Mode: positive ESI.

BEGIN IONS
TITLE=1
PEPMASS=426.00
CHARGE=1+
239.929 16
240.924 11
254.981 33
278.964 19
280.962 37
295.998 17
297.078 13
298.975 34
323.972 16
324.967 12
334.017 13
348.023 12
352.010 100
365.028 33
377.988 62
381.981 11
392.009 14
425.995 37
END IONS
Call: Reads as inorganic or metal-containing ion. (p = 0.65).

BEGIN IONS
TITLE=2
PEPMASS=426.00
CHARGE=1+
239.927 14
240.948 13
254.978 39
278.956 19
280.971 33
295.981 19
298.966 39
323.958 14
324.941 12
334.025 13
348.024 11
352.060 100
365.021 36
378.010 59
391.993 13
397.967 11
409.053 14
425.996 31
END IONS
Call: Reads as inorganic or metal-containing ion. (p = 0.65).

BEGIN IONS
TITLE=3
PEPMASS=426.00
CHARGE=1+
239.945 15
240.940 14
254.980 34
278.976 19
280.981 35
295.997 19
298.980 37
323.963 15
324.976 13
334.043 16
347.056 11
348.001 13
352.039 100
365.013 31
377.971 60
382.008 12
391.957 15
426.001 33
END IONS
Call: Reads as inorganic or metal-containing ion. (p = 0.65).

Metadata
Organism: Xenorhabdus nematophila
Acquired on: LTQ Velos
Sample: method: LTQ Velos LC-MS/MS
Study: desferrioxamine Xenorhabdus
MassIVE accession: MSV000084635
